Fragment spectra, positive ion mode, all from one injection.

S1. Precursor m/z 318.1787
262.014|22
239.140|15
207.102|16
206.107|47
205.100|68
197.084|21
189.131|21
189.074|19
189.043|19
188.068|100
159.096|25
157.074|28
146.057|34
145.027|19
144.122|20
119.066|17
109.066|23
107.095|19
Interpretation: Tentative composition C17H24N3O3+. RT = 80 s

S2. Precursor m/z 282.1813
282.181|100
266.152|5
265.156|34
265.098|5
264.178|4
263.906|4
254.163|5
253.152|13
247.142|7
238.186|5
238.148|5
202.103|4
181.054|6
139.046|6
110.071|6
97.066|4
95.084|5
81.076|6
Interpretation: Losses from the precursor: NH3 to 265.156. Formula: undetermined. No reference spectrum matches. RT = 117 s

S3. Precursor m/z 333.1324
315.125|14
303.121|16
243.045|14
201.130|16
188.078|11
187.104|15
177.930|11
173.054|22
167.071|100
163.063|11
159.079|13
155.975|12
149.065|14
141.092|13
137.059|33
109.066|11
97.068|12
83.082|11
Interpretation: Tentative composition C18H21O6+. Some main peaks are unassigned, so the spectrum may be mixed. RT = 134 s

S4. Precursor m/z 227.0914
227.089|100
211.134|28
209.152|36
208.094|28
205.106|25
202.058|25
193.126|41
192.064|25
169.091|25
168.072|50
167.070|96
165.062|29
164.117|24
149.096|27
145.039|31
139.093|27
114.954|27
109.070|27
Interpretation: Tentative composition C11H15O5+. A better scan would help confirm this. Some main peaks are unassigned, so the spectrum may be mixed. RT = 136 s

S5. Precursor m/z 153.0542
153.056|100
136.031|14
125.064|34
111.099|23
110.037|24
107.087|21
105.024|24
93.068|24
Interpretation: Tentative composition C8H9O3+. A better scan would help confirm this. RT = 146 s

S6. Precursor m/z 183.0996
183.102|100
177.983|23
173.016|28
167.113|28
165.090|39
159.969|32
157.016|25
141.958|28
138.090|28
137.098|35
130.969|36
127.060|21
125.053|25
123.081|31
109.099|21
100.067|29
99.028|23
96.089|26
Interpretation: Tentative composition C10H15O3+. A better scan would help confirm this. Some main peaks are unassigned, so the spectrum may be mixed. RT = 149 s

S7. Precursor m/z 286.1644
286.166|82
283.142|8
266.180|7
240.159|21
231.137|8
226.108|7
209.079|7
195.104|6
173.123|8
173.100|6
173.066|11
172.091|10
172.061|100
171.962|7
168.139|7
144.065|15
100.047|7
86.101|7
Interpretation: Likely formula C14H23NO5 ([M+H]+, ion C14H24NO5+). Class: Carboxylic acids and derivatives. A better scan would help confirm this. RT = 150 s.
Annotated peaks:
  286.166: precursor
  240.159: C13H22NO3+ (loss of CH2O2)
  226.108: C11H16NO4+ (loss of C3H8O)
  209.079: C11H13O4+ (loss of C3H11NO)
  172.061: C7H10NO4+
  168.139: C10H18NO+
  144.065: C6H10NO3+

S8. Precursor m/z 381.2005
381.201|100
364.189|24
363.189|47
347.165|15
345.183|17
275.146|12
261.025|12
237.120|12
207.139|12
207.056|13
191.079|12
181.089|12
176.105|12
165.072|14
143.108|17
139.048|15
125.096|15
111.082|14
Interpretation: Losses from the precursor: H2O to 363.189, 2 H2O to 345.183. Small ions: 143.108 C8H15O2+. Formula: undetermined. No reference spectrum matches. RT = 156 s

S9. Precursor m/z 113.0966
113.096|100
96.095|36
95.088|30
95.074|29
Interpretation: Tentative composition C7H13O+. RT = 162 s

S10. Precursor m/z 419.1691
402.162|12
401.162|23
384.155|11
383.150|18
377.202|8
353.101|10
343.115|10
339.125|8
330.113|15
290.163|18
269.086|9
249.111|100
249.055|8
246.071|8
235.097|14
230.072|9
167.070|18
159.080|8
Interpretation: Likely formula C22H26O8 ([M+H]+, ion C22H27O8+). RT = 163 s.
Annotated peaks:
  401.162: C22H25O7+ (loss of H2O)
  383.150: C22H23O6+ (loss of 2 H2O)
  353.101: C20H17O6+ (loss of C2H10O2)
  343.115: C19H19O6+ (loss of C3H8O2)
  339.125: C20H19O5+ (loss of C2H8O3)
  249.111: C14H17O4+
  235.097: C13H15O4+
  167.070: C9H11O3+
  159.080: C11H11O+

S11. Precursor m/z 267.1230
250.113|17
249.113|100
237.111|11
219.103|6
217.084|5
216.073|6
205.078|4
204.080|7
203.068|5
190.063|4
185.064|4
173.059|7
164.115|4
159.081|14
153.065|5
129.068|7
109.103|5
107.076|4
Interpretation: Likely formula C14H18O5 ([M+H]+, ion C14H19O5+). RT = 164 s.
Structure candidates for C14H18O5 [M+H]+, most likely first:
  3-methoxyl-botryosphaerone D, CCc1c(OC)cc2c(c1O)C(=O)CC(OC)C2O, p=0.10
  other, p=0.90
Annotated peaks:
  249.113: C14H17O4+ (loss of H2O)
  237.111: C13H17O4+ (loss of CH2O)
  219.103: C13H15O3+ (loss of CH4O2)
  217.084: C13H13O3+ (loss of CH6O2)
  203.068: C12H11O3+ (loss of C2H8O2)
  173.059: C11H9O2+ (loss of C3H10O3)
  159.081: C11H11O+
  129.068: C10H9+

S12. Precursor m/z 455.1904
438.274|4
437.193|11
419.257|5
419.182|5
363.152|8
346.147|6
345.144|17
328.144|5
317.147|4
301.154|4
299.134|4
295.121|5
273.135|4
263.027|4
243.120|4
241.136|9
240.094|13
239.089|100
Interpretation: [2M+Na]+ of C10H16O5, probably Lactone G (AA-DEG), O=C1CCCCC(=O)OCCOCCO1. This ion alone may not settle the call. RT = 165 s.
Annotated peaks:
  317.147: C11H25O10+
  295.121: C15H19O6+

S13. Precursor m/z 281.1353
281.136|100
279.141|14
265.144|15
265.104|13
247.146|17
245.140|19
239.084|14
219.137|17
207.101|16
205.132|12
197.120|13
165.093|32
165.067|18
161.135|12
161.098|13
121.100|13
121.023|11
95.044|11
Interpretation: Tentative composition C15H21O5+. A better scan would help confirm this. RT = 167 s

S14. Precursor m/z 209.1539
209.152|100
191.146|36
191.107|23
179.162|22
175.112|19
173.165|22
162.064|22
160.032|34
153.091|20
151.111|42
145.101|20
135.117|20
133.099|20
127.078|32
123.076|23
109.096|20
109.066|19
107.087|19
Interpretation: Likely formula C13H20O2 ([M+H]+, ion C13H21O2+). Some main peaks are unassigned, so the spectrum may be mixed. RT = 179 s

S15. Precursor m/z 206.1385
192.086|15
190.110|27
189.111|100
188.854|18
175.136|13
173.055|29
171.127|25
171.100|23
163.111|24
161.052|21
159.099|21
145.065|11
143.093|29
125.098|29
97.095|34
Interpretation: Tentative composition C9H20NO4+. RT = 187 s.
Annotated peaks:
  190.110: C8H16NO4+ (loss of CH4)
  189.111: C9H17O4+ (loss of NH3)
  171.100: C9H15O3+ (loss of H2O + NH3)
  125.098: C8H13O+ (loss of CH7NO3)

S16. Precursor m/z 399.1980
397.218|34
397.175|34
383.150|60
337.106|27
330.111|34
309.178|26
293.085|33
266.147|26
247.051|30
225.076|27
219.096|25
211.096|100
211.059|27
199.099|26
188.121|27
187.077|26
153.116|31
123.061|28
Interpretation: Composition C18H32NaO8+; not identified further. This ion alone may not settle the call. Some main peaks are unassigned, so the spectrum may be mixed. RT = 187 s

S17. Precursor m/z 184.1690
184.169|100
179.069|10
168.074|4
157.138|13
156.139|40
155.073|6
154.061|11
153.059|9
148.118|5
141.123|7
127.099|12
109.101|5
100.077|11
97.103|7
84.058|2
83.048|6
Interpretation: Likely formula C11H21NO ([M+H]+, ion C11H22NO+). RT = 195 s.
Annotated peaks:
  184.169: precursor
  156.139: C9H18NO+ (loss of C2H4)
  109.101: C8H13+ (loss of C3H9NO)
  100.077: C5H10NO+ (loss of C6H12)
  97.103: C7H13+ (loss of C4H9NO)
  83.048: C5H7O+

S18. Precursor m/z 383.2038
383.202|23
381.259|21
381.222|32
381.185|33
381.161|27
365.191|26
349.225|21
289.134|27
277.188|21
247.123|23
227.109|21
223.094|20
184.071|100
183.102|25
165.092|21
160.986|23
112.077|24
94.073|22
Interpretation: Losses from the precursor: H2O to 365.191. Formula: undetermined. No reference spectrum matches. RT = 203 s

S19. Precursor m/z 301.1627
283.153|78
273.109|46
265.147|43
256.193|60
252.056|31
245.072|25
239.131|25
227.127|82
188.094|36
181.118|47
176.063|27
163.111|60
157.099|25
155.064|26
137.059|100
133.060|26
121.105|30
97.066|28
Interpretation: Losses from the precursor: H2O to 283.153. Formula: undetermined. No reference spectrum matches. RT = 208 s

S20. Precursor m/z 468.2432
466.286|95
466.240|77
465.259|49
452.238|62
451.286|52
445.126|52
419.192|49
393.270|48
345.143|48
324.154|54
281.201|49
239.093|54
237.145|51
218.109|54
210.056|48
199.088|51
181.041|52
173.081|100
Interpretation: Composition C20H38NO11+; not identified further. A better scan would help confirm this. RT = 208 s

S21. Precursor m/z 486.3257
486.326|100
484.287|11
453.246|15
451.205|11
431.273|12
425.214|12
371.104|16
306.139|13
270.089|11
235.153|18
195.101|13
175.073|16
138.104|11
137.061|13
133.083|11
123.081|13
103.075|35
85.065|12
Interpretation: Formula: undetermined. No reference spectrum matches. RT = 219 s

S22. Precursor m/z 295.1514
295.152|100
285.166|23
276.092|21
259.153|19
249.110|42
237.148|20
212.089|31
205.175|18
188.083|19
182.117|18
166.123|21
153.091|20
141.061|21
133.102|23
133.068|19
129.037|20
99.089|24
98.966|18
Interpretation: Tentative composition C16H23O5+. A better scan would help confirm this. Some main peaks are unassigned, so the spectrum may be mixed. RT = 220 s

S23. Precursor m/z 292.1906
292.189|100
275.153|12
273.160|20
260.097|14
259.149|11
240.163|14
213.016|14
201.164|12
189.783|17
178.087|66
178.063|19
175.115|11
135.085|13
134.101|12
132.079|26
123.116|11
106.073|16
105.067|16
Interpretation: Tentative composition C17H26NO3+. RT = 222 s

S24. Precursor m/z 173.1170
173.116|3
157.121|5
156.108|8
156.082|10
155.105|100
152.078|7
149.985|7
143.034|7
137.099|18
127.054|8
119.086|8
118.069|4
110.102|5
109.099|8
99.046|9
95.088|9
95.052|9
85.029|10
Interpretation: Likely formula C9H16O3 ([M+H]+, ion C9H17O3+). A better scan would help confirm this. RT = 225 s.
Structure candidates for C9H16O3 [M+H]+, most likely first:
  Hexacyclonate, O=C(O)CC1(CO)CCCCC1, p=0.22
  6-(2-hydroxybutyl)oxan-2-one, CCC(O)CC1CCCC(=O)O1, p=0.08
  FA 9:1+1O, O=CCCCCCCCC(=O)O, p=0.07
  8-oxo-nonanoic acid, CC(=O)CCCCCCC(=O)O, p=0.06
  other, p=0.57
Annotated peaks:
  173.116: precursor
  155.105: C9H15O2+ (loss of H2O)
  119.086: C9H11+ (loss of 3 H2O)
  99.046: C5H7O2+ (loss of C4H10O)
  85.029: C4H5O2+ (loss of C5H12O)

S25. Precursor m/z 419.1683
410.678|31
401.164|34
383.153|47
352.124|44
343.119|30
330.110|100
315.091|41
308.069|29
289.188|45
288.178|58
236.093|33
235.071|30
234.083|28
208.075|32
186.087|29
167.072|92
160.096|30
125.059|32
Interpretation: Composition C22H27O8+; not identified further. A better scan would help confirm this. Some main peaks are unassigned, so the spectrum may be mixed. RT = 225 s

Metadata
Organism: Homo sapiens
Instrument: maXis
Method: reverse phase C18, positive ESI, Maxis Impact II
Material: skin swab, armpit
Time: Week 9
Clinical group: healthy
Project: Lululemon clothes study
